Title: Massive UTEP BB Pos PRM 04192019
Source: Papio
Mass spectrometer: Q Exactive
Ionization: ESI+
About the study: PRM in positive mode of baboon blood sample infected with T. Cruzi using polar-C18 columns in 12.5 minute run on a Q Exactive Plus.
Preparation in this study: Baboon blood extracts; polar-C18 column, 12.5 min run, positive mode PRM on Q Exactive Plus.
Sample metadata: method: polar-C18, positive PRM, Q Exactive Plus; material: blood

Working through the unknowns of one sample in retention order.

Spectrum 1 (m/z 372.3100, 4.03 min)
{"ms2": [[68.0501, 91, "C4H6N+"], [69.0704, 27, "C5H9+"], [70.0657, 16, "C4H8N+"], [84.0812, 17, "C5H10N+"], [86.0969, 59, "C5H12N+"], [104.1073, 13, "C5H14NO+"], [118.0651, 46, "C8H8N+"], [122.0964, 27, "C8H12N+"], [128.0708, 44, "C6H10NO2+"], [130.0650, 99, "C9H8N+"], [139.1225, 77], [144.0806, 26, "C10H10N+"], [146.0597, 100], [168.0808, 28], [185.1282, 99], [188.0706, 37], [197.1277, 15], [243.1343, 29]]}
Best ion formula, uncertain: C21H42NO4+. A better scan would help confirm this.

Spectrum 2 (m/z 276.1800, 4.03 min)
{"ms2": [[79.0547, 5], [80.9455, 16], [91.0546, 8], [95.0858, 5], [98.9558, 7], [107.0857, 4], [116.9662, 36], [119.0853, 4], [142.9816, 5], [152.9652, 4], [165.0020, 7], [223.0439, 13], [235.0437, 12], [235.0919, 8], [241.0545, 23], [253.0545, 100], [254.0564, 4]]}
Low-mass fragments fit 95.0858 C7H11+, 91.0546 C7H7+.

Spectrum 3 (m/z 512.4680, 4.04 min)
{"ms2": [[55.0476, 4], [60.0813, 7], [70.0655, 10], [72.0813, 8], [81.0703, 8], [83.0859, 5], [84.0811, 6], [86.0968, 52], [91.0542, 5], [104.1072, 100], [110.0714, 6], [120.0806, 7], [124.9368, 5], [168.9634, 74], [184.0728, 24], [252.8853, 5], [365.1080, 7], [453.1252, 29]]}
Low-mass fragments fit 104.1072 C5H14NO+, 86.0968 C5H12N+, 84.0811 C5H10N+, 83.0859 C6H11+, 81.0703 C6H9+, 72.0813 C4H10N+, 70.0655 C4H8N+, 60.0813 C3H10N+. Possible markers: 104.1072 (choline).

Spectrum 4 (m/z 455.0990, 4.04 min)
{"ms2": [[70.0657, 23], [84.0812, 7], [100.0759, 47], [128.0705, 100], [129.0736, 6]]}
Low-mass fragments fit 84.0812 C5H10N+, 70.0657 C4H8N+. Possible markers: 70.0657 (proline immonium).

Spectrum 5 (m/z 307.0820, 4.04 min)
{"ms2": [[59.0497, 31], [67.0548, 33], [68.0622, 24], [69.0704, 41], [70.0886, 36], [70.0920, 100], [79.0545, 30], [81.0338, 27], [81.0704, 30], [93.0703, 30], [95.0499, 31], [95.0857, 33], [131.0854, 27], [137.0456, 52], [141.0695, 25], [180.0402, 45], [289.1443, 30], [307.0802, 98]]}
Best ion formula, uncertain: C16H11N4O3+. A better scan would help confirm this.

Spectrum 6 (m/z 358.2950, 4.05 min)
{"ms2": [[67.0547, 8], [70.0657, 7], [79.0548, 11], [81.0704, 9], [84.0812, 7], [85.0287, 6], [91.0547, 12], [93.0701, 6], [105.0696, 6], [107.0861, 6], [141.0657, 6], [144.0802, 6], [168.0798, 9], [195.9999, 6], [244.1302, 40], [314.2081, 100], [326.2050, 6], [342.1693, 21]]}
Best ion formula, uncertain: C20H40NO4+. A better scan would help confirm this.

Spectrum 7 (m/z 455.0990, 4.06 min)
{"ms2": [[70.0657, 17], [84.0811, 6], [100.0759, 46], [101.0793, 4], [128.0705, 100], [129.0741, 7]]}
Low-mass fragments fit 84.0811 C5H10N+, 70.0657 C4H8N+. Possible markers: 70.0657 (proline immonium).

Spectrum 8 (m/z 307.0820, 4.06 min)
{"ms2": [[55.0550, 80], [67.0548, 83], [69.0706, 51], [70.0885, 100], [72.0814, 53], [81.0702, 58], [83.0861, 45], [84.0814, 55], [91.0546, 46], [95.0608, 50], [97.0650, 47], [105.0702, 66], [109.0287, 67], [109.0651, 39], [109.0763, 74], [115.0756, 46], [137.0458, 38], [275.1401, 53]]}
Best ion formula, uncertain: C16H11N4O3+. A better scan would help confirm this.

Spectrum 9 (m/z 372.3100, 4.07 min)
{"ms2": [[56.0501, 14, "C3H6N+"], [68.0500, 100, "C4H6N+"], [80.0499, 15, "C5H6N+"], [84.0812, 13, "C5H10N+"], [86.0967, 66, "C5H12N+"], [112.0393, 28, "C5H6NO2+"], [118.0649, 42, "C8H8N+"], [122.0964, 47, "C8H12N+"], [130.0649, 74, "C9H8N+"], [139.1227, 48], [144.0804, 33, "C10H10N+"], [146.0596, 90], [168.0805, 35], [169.0755, 11], [185.1283, 100], [188.0707, 45], [197.1284, 24], [243.1334, 30]]}
Best ion formula, uncertain: C21H42NO4+. A better scan would help confirm this.

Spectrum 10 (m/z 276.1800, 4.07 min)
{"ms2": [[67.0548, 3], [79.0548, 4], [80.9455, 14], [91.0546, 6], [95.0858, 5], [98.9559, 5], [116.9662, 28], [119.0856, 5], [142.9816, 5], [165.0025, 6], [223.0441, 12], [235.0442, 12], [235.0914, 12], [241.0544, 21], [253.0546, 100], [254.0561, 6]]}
Low-mass fragments fit 119.0856 C9H11+, 95.0858 C7H11+, 91.0546 C7H7+.

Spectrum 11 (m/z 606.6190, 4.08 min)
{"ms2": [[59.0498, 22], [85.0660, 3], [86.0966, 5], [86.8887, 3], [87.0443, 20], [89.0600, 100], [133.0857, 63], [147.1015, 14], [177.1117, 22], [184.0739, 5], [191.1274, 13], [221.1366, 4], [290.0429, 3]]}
Low-mass fragments fit 89.0600 C4H9O2+, 87.0443 C4H7O2+, 59.0498 C3H7O+. Possible markers: 89.0600 (polyethylene glycol unit).

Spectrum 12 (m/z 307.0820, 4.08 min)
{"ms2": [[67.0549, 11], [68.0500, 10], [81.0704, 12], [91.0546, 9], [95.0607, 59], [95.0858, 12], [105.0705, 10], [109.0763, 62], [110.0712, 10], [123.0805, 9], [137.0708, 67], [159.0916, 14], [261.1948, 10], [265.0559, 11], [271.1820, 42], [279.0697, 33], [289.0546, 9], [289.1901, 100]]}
Best ion formula, uncertain: C15H15O7+. A better scan would help confirm this.

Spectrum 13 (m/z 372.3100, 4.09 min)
{"ms2": [[68.0501, 86, "C4H6N+"], [79.0546, 16, "C6H7+"], [82.0655, 13, "C5H8N+"], [84.0810, 14, "C5H10N+"], [86.0965, 54, "C5H12N+"], [95.0857, 13, "C7H11+"], [118.0651, 43, "C8H8N+"], [122.0965, 39, "C8H12N+"], [128.0708, 36, "C6H10NO2+"], [130.0650, 89, "C9H8N+"], [139.1229, 53], [144.0804, 16, "C10H10N+"], [146.0597, 66], [168.0805, 32], [185.1282, 100], [188.0707, 29], [215.0812, 13], [243.1349, 27]]}
Best ion formula, uncertain: C21H42NO4+. A better scan would help confirm this.

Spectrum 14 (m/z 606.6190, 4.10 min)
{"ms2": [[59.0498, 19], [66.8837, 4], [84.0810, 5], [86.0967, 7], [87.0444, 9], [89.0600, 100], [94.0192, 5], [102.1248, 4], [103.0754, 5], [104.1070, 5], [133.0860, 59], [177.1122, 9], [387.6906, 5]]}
Low-mass fragments fit 89.0600 C4H9O2+, 87.0444 C4H7O2+, 86.0967 C5H12N+, 59.0498 C3H7O+. Possible markers: 89.0600 (polyethylene glycol unit).

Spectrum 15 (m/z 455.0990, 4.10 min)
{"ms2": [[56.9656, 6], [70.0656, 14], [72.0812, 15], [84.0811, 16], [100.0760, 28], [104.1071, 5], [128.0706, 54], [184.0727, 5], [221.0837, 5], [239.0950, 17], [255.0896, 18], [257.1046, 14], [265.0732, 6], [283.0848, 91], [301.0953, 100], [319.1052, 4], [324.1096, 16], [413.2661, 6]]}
Reads as metal adduct ion.

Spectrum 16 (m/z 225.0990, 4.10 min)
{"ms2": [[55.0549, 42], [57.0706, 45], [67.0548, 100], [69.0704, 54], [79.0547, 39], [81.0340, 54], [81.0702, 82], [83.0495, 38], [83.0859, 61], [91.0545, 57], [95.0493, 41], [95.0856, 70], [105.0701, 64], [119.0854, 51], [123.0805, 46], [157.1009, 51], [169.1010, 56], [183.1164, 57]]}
Low-mass fragments fit 105.0701 C8H9+, 95.0856 C7H11+, 91.0545 C7H7+, 83.0859 C6H11+, 81.0702 C6H9+, 79.0547 C6H7+, 69.0704 C5H9+, 67.0548 C5H7+, 57.0706 C4H9+, 55.0549 C4H7+. Possible markers: 91.0545 (benzyl or tropylium).

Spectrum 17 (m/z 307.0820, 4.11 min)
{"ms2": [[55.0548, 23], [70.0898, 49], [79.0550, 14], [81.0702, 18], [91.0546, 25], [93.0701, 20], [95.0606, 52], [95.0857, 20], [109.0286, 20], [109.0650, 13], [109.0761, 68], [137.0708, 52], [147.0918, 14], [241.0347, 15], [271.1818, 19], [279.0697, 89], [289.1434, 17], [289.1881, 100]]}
Best ion formula, uncertain: C16H11N4O3+. A better scan would help confirm this.

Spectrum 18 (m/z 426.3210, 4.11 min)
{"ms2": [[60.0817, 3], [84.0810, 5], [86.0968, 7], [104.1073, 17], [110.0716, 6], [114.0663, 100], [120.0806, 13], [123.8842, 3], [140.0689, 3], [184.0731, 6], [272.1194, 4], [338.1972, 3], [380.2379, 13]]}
Low-mass fragments fit 104.1073 C5H14NO+, 86.0968 C5H12N+, 84.0810 C5H10N+. Possible markers: 104.1073 (choline).

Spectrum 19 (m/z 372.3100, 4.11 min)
{"ms2": [[68.0501, 80, "C4H6N+"], [79.0546, 22, "C6H7+"], [81.0703, 25, "C6H9+"], [84.0812, 27, "C5H10N+"], [85.0288, 26, "C4H5O2+"], [86.0967, 63, "C5H12N+"], [118.0654, 27, "C8H8N+"], [122.0965, 45, "C8H12N+"], [130.0649, 82, "C9H8N+"], [132.0654, 22, "C5H10NO3+"], [137.0455, 24], [139.1231, 54], [144.0807, 27, "C10H10N+"], [146.0600, 85], [168.0802, 24], [185.1284, 91], [188.0700, 25], [354.1923, 100]]}
Best ion formula, uncertain: C21H42NO4+. A better scan would help confirm this.

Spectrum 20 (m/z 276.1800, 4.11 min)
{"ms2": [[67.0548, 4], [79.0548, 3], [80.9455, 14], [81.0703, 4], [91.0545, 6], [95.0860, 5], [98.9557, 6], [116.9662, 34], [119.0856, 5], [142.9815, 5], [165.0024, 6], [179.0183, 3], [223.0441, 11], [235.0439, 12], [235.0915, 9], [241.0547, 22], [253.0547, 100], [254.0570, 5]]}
Low-mass fragments fit 119.0856 C9H11+, 91.0545 C7H7+.

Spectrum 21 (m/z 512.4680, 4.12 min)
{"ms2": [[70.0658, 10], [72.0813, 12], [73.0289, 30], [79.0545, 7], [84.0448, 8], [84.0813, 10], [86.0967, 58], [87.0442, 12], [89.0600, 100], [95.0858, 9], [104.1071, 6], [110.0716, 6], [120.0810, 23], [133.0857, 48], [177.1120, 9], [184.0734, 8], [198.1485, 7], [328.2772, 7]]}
Low-mass fragments fit 120.0810 C8H10N+, 104.1071 C5H14NO+, 95.0858 C7H11+, 89.0600 C4H9O2+, 87.0442 C4H7O2+, 86.0967 C5H12N+, 84.0813 C5H10N+, 84.0448 C4H6NO+, 79.0545 C6H7+, 73.0289 C3H5O2+, 72.0813 C4H10N+, 70.0658 C4H8N+. Possible markers: 120.0810 (phenylalanine immonium), 89.0600 (polyethylene glycol unit).

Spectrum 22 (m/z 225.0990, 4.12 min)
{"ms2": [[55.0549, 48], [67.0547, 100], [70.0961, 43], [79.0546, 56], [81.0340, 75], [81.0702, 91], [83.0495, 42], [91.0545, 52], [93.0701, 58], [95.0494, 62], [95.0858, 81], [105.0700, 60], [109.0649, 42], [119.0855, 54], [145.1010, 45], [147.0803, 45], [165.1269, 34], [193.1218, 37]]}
Low-mass fragments fit 105.0700 C8H9+, 95.0858 C7H11+, 93.0701 C7H9+, 91.0545 C7H7+, 81.0702 C6H9+, 79.0546 C6H7+, 67.0547 C5H7+, 55.0549 C4H7+. Possible markers: 91.0545 (benzyl or tropylium).

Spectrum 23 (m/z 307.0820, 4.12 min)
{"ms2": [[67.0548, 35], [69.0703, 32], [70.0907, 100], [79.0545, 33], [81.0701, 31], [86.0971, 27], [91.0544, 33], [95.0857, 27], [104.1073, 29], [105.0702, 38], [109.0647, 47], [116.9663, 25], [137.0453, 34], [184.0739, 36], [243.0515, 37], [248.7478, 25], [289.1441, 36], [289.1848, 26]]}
Low-mass fragments fit 105.0702 C8H9+, 104.1073 C5H14NO+, 95.0857 C7H11+, 91.0544 C7H7+, 86.0971 C5H12N+, 81.0701 C6H9+, 79.0545 C6H7+, 69.0703 C5H9+, 67.0548 C5H7+. Possible markers: 104.1073 (choline), 91.0544 (benzyl or tropylium).

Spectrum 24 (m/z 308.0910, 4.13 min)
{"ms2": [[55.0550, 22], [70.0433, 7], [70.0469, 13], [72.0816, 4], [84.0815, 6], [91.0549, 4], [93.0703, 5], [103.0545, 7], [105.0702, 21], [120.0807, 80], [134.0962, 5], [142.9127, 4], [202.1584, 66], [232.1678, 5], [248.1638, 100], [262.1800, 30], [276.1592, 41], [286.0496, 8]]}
Low-mass fragments fit 105.0702 C8H9+, 103.0545 C8H7+, 93.0703 C7H9+, 84.0815 C5H10N+, 55.0550 C4H7+.

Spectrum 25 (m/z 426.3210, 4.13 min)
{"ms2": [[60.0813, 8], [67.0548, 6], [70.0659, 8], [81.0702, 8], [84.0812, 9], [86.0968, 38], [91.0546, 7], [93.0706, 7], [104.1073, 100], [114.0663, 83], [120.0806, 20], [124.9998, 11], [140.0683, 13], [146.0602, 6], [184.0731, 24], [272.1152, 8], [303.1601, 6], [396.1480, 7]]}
Low-mass fragments fit 104.1073 C5H14NO+, 93.0706 C7H9+, 91.0546 C7H7+, 86.0968 C5H12N+, 84.0812 C5H10N+, 81.0702 C6H9+, 70.0659 C4H8N+, 67.0548 C5H7+, 60.0813 C3H10N+. Possible markers: 104.1073 (choline).
